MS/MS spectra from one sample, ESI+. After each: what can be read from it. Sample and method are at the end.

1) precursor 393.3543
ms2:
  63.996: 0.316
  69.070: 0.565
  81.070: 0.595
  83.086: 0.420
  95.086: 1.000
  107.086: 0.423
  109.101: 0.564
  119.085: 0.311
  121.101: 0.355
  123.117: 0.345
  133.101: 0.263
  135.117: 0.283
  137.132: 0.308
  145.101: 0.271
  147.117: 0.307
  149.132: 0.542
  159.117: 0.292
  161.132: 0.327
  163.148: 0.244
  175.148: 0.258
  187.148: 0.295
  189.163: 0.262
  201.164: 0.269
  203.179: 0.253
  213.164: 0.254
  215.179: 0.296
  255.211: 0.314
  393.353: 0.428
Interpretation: Low-mass fragments fit 109.101 C8H13+, 107.086 C8H11+, 95.086 C7H11+, 83.086 C6H11+, 81.070 C6H9+, 69.070 C5H9+. It comes off at 450 s.

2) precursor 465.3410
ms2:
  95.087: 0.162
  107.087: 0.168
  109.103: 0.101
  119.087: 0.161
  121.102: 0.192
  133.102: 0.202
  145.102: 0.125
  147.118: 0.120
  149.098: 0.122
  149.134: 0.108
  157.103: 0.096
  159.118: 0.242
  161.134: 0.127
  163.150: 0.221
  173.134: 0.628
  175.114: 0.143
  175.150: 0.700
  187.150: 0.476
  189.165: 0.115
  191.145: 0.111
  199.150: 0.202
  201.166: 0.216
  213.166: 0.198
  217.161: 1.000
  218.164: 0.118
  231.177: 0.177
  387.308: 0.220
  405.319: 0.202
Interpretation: Low-mass fragments fit 163.150 C12H19+, 161.134 C12H17+, 157.103 C12H13+, 149.134 C11H17+, 149.098 C10H13O+, 119.087 C9H11+, 109.103 C8H13+, 107.087 C8H11+, 95.087 C7H11+. It comes off at 451 s.

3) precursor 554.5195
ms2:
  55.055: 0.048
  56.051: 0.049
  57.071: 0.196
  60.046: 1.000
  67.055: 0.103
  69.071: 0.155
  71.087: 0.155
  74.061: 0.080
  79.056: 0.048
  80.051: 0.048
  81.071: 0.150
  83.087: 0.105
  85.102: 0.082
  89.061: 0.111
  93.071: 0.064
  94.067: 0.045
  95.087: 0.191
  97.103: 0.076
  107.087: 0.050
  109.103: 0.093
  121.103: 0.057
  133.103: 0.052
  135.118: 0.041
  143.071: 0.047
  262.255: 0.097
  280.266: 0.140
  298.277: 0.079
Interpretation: Low-mass fragments fit 109.103 C8H13+, 107.087 C8H11+, 97.103 C7H13+, 95.087 C7H11+, 93.071 C7H9+, 89.061 C4H9O2+, 85.102 C6H13+, 83.087 C6H11+, 81.071 C6H9+, 74.061 C3H8NO+, 71.087 C5H11+, 69.071 C5H9+, 67.055 C5H7+, 60.046 C2H6NO+, 57.071 C4H9+. It comes off at 452 s.

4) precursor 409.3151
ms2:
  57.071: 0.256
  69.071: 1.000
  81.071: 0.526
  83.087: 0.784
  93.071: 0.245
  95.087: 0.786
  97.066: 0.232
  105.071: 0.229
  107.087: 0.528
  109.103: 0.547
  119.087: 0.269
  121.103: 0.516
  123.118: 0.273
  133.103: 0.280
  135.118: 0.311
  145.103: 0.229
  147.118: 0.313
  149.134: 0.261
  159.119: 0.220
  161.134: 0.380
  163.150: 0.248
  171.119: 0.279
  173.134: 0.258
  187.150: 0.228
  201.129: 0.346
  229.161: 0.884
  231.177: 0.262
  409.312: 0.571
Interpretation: Low-mass fragments fit 163.150 C12H19+, 149.134 C11H17+, 119.087 C9H11+, 109.103 C8H13+, 107.087 C8H11+, 105.071 C8H9+, 97.066 C6H9O+, 95.087 C7H11+, 93.071 C7H9+, 83.087 C6H11+, 81.071 C6H9+, 69.071 C5H9+, 57.071 C4H9+. It comes off at 453 s.

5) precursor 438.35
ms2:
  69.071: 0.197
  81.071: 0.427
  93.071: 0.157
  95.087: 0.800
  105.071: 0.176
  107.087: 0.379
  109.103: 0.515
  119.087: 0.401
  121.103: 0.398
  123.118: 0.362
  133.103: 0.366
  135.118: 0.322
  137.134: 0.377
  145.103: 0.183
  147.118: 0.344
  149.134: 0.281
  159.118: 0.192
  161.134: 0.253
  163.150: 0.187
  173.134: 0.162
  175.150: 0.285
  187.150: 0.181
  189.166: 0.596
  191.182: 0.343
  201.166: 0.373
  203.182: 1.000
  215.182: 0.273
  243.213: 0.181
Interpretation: Low-mass fragments fit 163.150 C12H19+, 149.134 C11H17+, 137.134 C10H17+, 119.087 C9H11+, 109.103 C8H13+, 107.087 C8H11+, 105.071 C8H9+, 95.087 C7H11+, 93.071 C7H9+, 81.071 C6H9+, 69.071 C5H9+. It comes off at 453 s.

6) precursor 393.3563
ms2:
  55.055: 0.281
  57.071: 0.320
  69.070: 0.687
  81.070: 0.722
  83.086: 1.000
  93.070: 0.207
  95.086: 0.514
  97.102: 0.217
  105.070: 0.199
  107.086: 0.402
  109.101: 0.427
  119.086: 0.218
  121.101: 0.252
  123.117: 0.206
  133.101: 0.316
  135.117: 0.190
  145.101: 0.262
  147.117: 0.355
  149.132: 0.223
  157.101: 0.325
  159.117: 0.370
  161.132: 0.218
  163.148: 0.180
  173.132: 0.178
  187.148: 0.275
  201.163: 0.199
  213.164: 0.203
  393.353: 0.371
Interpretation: Low-mass fragments fit 119.086 C9H11+, 109.101 C8H13+, 107.086 C8H11+, 105.070 C8H9+, 97.102 C7H13+, 95.086 C7H11+, 93.070 C7H9+, 83.086 C6H11+, 81.070 C6H9+, 69.070 C5H9+, 57.071 C4H9+, 55.055 C4H7+. It comes off at 453 s.

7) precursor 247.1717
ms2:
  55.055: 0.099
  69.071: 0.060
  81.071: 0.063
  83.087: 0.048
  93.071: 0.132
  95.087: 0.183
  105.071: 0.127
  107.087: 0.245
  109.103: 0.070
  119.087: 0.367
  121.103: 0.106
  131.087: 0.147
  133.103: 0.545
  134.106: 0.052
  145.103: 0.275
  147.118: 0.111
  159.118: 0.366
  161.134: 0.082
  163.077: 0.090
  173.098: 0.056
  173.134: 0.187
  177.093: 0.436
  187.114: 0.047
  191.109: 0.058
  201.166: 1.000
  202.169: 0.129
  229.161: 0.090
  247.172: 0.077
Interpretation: Low-mass fragments fit 161.134 C12H17+, 131.087 C10H11+, 119.087 C9H11+, 109.103 C8H13+, 107.087 C8H11+, 105.071 C8H9+, 95.087 C7H11+, 93.071 C7H9+, 81.071 C6H9+, 69.071 C5H9+, 55.055 C4H7+. It comes off at 455 s.

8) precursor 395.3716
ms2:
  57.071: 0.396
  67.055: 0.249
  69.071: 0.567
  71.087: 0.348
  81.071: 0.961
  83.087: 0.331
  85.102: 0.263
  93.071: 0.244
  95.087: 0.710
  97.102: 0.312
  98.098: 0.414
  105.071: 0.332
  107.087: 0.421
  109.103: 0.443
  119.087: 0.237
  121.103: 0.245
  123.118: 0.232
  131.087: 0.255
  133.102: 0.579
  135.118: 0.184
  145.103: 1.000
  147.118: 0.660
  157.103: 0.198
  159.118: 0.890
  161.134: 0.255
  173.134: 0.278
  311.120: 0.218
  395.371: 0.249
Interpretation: Low-mass fragments fit 161.134 C12H17+, 157.103 C12H13+, 131.087 C10H11+, 119.087 C9H11+, 109.103 C8H13+, 107.087 C8H11+, 105.071 C8H9+, 98.098 C6H12N+, 97.102 C7H13+, 95.087 C7H11+, 93.071 C7H9+, 85.102 C6H13+, 83.087 C6H11+, 81.071 C6H9+, 71.087 C5H11+, 69.071 C5H9+, 67.055 C5H7+, 57.071 C4H9+. It comes off at 455 s.

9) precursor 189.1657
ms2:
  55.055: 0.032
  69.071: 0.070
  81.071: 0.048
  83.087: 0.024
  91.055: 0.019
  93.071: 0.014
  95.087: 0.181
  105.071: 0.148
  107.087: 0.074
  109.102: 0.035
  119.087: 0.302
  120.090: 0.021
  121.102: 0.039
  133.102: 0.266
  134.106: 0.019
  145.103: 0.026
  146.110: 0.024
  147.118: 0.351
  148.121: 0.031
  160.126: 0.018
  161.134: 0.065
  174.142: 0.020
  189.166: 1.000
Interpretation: Possibly a dimer of the ion at 95.087. Low-mass fragments fit 161.134 C12H17+, 119.087 C9H11+, 109.102 C8H13+, 107.087 C8H11+, 105.071 C8H9+, 95.087 C7H11+, 91.055 C7H7+, 83.087 C6H11+, 81.071 C6H9+, 69.071 C5H9+, 55.055 C4H7+. It comes off at 455 s.

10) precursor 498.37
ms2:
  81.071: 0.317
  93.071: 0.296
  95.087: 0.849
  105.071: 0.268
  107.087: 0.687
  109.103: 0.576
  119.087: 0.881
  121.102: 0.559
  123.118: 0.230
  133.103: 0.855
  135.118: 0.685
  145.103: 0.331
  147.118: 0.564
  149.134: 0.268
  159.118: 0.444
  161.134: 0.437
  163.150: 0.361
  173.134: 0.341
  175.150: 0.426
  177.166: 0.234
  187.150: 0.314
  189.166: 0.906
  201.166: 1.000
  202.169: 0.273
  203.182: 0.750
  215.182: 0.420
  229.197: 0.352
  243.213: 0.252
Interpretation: Best ion formula, uncertain: C32H49O4+. What was isolated is the M+1 isotope of that ion. It comes off at 455 s.

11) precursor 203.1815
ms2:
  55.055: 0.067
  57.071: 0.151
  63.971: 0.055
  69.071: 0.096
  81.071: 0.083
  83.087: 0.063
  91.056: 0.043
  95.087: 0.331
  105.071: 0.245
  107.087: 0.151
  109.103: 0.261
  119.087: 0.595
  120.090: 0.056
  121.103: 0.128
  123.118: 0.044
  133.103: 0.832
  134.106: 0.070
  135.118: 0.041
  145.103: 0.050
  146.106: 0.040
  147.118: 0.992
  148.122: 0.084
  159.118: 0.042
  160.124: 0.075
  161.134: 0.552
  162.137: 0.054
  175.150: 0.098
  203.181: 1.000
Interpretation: Low-mass fragments fit 161.134 C12H17+, 119.087 C9H11+, 109.103 C8H13+, 107.087 C8H11+, 105.071 C8H9+, 95.087 C7H11+, 83.087 C6H11+, 81.071 C6H9+, 69.071 C5H9+, 57.071 C4H9+, 55.055 C4H7+. It comes off at 456 s.

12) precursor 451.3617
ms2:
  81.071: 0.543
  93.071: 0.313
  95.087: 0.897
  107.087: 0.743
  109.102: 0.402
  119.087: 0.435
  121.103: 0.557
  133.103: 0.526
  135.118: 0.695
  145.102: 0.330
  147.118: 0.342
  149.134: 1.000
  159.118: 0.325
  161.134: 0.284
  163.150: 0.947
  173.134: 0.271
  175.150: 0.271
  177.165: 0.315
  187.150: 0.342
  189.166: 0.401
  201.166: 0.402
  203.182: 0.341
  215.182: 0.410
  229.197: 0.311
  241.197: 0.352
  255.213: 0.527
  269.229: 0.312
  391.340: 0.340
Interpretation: Low-mass fragments fit 163.150 C12H19+, 161.134 C12H17+, 149.134 C11H17+, 119.087 C9H11+, 109.102 C8H13+, 107.087 C8H11+, 95.087 C7H11+, 93.071 C7H9+, 81.071 C6H9+. It comes off at 456 s.

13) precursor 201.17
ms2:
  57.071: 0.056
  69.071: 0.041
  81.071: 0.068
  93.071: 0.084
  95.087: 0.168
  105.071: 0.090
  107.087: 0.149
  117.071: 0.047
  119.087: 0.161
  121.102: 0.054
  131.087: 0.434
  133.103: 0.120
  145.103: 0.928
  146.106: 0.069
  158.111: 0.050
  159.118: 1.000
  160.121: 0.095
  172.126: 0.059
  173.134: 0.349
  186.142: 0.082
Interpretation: Low-mass fragments fit 57.071 C4H9+. It comes off at 456 s.

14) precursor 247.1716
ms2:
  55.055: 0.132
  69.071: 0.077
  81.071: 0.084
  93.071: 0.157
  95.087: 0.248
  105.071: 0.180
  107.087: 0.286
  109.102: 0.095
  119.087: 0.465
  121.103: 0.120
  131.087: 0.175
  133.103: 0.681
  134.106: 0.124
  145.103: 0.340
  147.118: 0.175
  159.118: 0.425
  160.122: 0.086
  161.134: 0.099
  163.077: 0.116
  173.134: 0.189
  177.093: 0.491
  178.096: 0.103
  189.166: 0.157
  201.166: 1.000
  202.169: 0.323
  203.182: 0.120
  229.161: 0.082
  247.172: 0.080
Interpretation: Low-mass fragments fit 131.087 C10H11+, 119.087 C9H11+, 109.102 C8H13+, 107.087 C8H11+, 105.071 C8H9+, 95.087 C7H11+, 93.071 C7H9+, 81.071 C6H9+, 69.071 C5H9+, 55.055 C4H7+. It comes off at 456 s.

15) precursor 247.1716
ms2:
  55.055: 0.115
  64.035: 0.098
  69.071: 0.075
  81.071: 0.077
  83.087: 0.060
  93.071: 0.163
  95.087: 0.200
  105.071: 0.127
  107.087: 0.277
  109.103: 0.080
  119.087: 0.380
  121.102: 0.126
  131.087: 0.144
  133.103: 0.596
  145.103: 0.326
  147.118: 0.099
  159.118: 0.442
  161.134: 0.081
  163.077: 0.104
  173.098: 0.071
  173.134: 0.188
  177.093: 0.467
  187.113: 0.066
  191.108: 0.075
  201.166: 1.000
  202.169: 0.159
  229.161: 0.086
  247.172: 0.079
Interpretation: Low-mass fragments fit 161.134 C12H17+, 131.087 C10H11+, 119.087 C9H11+, 109.103 C8H13+, 107.087 C8H11+, 105.071 C8H9+, 95.087 C7H11+, 93.071 C7H9+, 83.087 C6H11+, 81.071 C6H9+, 69.071 C5H9+, 55.055 C4H7+. It comes off at 458 s.

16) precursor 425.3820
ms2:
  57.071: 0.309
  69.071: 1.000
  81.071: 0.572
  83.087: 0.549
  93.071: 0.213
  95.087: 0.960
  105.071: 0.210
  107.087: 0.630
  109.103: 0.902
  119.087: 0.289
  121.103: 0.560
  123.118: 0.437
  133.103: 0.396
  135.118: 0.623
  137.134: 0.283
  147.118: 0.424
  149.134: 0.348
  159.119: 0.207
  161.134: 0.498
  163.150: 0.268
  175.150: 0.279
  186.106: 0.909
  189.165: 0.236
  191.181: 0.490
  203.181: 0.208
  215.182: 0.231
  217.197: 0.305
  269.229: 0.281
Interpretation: Low-mass fragments fit 163.150 C12H19+, 161.134 C12H17+, 149.134 C11H17+, 137.134 C10H17+, 119.087 C9H11+, 109.103 C8H13+, 107.087 C8H11+, 105.071 C8H9+, 95.087 C7H11+, 93.071 C7H9+, 83.087 C6H11+, 81.071 C6H9+, 69.071 C5H9+, 57.071 C4H9+. It comes off at 458 s.

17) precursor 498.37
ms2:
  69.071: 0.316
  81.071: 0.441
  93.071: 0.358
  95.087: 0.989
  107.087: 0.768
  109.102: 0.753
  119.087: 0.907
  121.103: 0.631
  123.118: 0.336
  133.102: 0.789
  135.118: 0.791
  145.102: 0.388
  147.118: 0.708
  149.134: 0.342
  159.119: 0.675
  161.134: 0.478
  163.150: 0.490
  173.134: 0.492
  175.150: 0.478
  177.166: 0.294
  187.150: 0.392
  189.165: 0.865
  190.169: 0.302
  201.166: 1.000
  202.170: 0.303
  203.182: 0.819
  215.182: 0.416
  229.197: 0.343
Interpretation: Best ion formula, uncertain: C32H49O4+. What was isolated is the M+1 isotope of that ion. It comes off at 459 s.

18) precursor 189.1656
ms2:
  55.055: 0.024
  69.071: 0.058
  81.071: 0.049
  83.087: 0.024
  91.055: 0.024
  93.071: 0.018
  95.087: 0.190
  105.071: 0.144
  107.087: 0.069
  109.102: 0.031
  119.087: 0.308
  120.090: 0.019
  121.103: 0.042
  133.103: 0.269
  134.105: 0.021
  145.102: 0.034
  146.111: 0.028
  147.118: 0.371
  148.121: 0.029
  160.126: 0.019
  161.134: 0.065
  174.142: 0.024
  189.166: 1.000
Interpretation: Possibly a dimer of the ion at 95.087. Low-mass fragments fit 161.134 C12H17+, 119.087 C9H11+, 109.102 C8H13+, 107.087 C8H11+, 105.071 C8H9+, 95.087 C7H11+, 91.055 C7H7+, 83.087 C6H11+, 81.071 C6H9+, 69.071 C5H9+, 55.055 C4H7+. It comes off at 459 s.

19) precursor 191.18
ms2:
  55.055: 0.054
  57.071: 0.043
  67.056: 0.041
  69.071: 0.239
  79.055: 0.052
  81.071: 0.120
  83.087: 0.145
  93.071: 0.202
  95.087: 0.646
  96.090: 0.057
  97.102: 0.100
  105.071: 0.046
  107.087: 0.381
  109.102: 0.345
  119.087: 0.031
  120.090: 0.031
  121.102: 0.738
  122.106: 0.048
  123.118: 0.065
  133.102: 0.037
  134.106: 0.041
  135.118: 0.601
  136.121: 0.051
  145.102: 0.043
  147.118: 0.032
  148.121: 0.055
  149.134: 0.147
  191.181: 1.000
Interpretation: Low-mass fragments fit 149.134 C11H17+, 109.102 C8H13+, 107.087 C8H11+, 105.071 C8H9+, 97.102 C7H13+, 95.087 C7H11+, 93.071 C7H9+, 83.087 C6H11+, 81.071 C6H9+, 79.055 C6H7+, 69.071 C5H9+, 67.056 C5H7+, 57.071 C4H9+, 55.055 C4H7+. It comes off at 459 s.

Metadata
Sample origin: Euphorbiaceae
Acquired on: Q-Exactive Plus
Preparation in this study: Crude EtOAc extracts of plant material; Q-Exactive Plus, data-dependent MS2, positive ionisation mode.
Method: Q-Exactive Plus, ddMS2, positive mode
Material: plant crude extract
Setting: New Caledonia
Extract: ethyl acetate
Title: New Caledonian Euphorbiaceae part1
Keywords: euphorbiaceae, new-caledonia
